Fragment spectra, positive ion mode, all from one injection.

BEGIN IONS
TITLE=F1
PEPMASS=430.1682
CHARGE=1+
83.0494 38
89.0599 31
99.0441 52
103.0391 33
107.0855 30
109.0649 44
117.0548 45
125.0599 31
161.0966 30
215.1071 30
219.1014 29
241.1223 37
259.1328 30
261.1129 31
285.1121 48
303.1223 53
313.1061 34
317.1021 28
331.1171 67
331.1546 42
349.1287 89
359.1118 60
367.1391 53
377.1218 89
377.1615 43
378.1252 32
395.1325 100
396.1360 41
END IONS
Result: Low-mass fragments fit 125.0599 C7H9O2+, 117.0548 C5H9O3+, 109.0649 C7H9O+, 107.0855 C8H11+, 103.0391 C4H7O3+, 99.0441 C5H7O2+, 89.0599 C4H9O2+, 83.0494 C5H7O+. No formula scored well. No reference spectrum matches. RT = 235 s

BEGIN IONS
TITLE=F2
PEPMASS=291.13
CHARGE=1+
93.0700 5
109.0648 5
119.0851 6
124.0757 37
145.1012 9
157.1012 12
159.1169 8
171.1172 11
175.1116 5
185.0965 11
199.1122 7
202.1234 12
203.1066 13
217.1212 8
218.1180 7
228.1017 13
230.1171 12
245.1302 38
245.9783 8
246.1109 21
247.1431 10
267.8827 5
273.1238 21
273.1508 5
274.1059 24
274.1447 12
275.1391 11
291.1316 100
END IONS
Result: Probably not a sample metabolite as such: calcium adduct ion, CaC12H27O3S+. RT = 236 s

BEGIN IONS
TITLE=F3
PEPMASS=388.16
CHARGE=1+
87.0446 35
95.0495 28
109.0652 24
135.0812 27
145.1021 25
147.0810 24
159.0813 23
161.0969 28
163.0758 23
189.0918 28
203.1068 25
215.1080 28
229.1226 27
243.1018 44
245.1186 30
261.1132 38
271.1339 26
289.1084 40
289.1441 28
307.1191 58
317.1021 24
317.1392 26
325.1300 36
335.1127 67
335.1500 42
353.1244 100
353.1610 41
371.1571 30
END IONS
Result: Low-mass fragments fit 135.0812 C9H11O+, 109.0652 C7H9O+, 95.0495 C6H7O+, 87.0446 C4H7O2+. No formula scored well. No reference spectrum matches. RT = 243 s

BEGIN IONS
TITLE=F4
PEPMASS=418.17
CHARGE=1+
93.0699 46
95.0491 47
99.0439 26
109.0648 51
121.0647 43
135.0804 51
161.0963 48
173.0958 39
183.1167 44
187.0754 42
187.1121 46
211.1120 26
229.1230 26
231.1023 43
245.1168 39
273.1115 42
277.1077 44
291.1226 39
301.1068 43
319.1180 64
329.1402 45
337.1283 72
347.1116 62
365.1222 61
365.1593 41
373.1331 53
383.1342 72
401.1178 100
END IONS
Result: Low-mass fragments fit 109.0648 C7H9O+, 95.0491 C6H7O+, 93.0699 C7H9+. No formula scored well. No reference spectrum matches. RT = 234 s

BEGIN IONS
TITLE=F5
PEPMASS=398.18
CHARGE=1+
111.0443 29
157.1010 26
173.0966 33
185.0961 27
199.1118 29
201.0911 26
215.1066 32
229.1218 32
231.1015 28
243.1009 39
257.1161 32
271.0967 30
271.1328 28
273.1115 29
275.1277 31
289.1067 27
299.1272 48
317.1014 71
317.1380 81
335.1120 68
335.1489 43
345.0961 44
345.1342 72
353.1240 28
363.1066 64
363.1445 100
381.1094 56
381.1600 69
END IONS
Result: Low-mass fragments fit 157.1010 C12H13+, 111.0443 C6H7O2+. No formula scored well. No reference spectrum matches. RT = 240 s

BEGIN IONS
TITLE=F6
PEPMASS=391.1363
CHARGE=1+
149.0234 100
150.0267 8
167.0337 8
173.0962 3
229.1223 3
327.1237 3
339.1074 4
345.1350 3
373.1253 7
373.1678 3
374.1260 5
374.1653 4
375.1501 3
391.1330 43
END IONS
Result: No formula scored well. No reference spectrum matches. RT = 249 s

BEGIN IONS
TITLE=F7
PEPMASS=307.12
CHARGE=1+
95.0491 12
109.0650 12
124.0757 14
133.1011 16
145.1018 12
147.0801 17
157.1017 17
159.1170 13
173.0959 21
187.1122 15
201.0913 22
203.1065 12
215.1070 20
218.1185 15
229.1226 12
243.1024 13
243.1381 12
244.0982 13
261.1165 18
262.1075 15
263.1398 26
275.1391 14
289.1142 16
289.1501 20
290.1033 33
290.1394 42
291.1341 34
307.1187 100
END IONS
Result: Low-mass fragments fit 159.1170 C12H15+, 157.1017 C12H13+, 145.1018 C11H13+, 133.1011 C10H13+, 124.0757 C7H10NO+, 109.0650 C7H9O+, 95.0491 C6H7O+. No formula scored well. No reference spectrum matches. RT = 235 s

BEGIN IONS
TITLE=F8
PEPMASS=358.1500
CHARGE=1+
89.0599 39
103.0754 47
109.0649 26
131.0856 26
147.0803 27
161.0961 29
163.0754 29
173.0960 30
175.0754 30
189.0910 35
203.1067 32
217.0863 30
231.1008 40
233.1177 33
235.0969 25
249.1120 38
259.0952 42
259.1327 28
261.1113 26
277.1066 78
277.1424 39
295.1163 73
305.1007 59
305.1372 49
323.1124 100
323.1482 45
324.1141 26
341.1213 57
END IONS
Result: Low-mass fragments fit 131.0856 C10H11+, 109.0649 C7H9O+, 103.0754 C5H11O2+, 89.0599 C4H9O2+. No formula scored well. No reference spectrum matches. RT = 239 s

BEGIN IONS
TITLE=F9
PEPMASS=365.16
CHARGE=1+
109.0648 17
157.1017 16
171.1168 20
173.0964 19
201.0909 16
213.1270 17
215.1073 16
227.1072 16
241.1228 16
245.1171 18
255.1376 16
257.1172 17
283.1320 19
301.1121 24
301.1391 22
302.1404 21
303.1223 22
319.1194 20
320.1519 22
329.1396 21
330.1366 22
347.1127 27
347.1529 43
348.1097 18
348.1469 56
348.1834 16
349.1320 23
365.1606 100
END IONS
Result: Low-mass fragments fit 171.1168 C13H15+, 157.1017 C12H13+, 109.0648 C7H9O+. No formula scored well. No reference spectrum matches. RT = 243 s

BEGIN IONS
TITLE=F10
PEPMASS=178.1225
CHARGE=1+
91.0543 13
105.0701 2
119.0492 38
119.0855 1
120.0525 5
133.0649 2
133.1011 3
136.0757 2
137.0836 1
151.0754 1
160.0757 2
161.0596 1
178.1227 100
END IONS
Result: Low-mass fragments fit 133.1011 C10H13+, 91.0543 C7H7+. No formula scored well. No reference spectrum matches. RT = 235 s

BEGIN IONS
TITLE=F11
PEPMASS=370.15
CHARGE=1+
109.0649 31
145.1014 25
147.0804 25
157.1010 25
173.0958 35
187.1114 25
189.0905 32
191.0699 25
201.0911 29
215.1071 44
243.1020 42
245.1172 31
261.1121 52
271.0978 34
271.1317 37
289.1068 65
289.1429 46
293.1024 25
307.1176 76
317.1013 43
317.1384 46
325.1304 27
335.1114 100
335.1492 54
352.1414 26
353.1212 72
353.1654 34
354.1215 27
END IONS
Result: Low-mass fragments fit 157.1010 C12H13+, 145.1014 C11H13+, 109.0649 C7H9O+. No formula scored well. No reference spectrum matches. RT = 238 s

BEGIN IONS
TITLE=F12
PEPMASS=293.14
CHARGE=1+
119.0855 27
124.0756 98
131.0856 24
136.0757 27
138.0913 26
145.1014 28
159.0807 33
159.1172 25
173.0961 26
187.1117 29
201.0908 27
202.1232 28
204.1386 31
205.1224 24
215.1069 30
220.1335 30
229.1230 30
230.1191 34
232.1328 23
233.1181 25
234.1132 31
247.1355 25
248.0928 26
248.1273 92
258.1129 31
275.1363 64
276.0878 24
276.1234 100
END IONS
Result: Probably not a sample metabolite as such: calcium adduct ion, CaC13H23N3O2+. RT = 242 s

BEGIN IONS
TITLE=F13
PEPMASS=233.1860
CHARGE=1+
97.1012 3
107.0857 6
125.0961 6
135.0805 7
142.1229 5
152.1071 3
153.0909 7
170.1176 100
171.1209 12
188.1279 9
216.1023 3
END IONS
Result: Low-mass fragments fit 125.0961 C8H13O+. No formula scored well. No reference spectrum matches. RT = 246 s

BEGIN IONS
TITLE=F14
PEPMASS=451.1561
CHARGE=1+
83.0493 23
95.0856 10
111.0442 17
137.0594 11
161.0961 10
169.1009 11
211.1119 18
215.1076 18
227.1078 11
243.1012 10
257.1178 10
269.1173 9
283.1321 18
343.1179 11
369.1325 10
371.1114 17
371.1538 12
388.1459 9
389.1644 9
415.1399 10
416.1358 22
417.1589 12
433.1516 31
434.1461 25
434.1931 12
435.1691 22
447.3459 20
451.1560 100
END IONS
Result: Low-mass fragments fit 169.1009 C13H13+, 111.0442 C6H7O2+, 95.0856 C7H11+, 83.0493 C5H7O+. No formula scored well. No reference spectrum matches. RT = 239 s

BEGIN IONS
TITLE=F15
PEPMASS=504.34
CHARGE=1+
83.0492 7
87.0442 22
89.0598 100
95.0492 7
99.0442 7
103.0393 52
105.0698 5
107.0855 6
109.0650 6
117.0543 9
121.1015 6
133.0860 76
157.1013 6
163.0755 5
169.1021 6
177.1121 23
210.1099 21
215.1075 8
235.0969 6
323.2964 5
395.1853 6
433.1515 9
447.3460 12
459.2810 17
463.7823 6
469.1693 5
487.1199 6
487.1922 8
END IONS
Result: Low-mass fragments fit 169.1021 C13H13+, 157.1013 C12H13+, 133.0860 C6H13O3+, 121.1015 C9H13+, 117.0543 C5H9O3+, 109.0650 C7H9O+, 107.0855 C8H11+, 105.0698 C8H9+, 103.0393 C4H7O3+, 99.0442 C5H7O2+, 95.0492 C6H7O+, 89.0598 C4H9O2+, 87.0442 C4H7O2+, 83.0492 C5H7O+. No formula scored well. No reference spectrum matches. RT = 245 s

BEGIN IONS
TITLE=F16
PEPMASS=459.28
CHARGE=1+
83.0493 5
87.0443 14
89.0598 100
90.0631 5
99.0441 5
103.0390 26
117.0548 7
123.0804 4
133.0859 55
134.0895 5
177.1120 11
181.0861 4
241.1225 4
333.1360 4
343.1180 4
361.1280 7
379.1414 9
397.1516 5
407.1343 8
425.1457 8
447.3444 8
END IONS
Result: Low-mass fragments fit 133.0859 C6H13O3+, 117.0548 C5H9O3+, 103.0390 C4H7O3+, 99.0441 C5H7O2+, 89.0598 C4H9O2+, 87.0443 C4H7O2+. No formula scored well. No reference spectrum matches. RT = 244 s

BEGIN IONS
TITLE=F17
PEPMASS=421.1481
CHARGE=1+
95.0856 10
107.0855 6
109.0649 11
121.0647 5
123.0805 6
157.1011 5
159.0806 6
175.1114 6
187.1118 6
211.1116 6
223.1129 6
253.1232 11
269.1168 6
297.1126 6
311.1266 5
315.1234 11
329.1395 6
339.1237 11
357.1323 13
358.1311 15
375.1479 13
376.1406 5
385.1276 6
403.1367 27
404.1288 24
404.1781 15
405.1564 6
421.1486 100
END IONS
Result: Low-mass fragments fit 157.1011 C12H13+, 123.0805 C8H11O+, 109.0649 C7H9O+, 107.0855 C8H11+, 95.0856 C7H11+. No formula scored well. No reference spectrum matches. RT = 237 s

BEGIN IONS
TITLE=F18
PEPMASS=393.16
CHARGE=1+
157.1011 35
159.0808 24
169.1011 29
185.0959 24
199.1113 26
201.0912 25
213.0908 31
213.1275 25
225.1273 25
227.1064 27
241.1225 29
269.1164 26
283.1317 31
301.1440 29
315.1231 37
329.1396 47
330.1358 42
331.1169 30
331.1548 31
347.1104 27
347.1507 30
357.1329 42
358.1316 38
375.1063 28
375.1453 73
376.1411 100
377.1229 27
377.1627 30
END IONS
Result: Probably not a sample metabolite as such: calcium adduct ion, CaC16H32NO5Cl+. RT = 245 s

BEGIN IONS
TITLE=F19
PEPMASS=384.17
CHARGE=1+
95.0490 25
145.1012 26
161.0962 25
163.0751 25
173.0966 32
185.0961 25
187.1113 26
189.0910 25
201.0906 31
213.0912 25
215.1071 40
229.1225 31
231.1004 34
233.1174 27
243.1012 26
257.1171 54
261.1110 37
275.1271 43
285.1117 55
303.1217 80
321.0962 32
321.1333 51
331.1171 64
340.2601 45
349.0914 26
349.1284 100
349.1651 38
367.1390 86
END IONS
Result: Probably not a sample metabolite as such: calcium adduct ion, CaC18H29N2O3Na+. RT = 240 s

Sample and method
Source given for the study: environmental samples
Acquired on: Q Exactive
Study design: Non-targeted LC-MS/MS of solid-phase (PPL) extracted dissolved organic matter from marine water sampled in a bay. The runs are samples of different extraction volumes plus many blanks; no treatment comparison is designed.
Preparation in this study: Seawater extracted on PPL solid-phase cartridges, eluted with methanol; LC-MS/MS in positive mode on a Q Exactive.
Extract: PPL solid-phase extraction
Method: positive mode
Material: seawater dissolved organic matter
Dataset: Marine DOM Hawaii K-Bay Survey
Keywords: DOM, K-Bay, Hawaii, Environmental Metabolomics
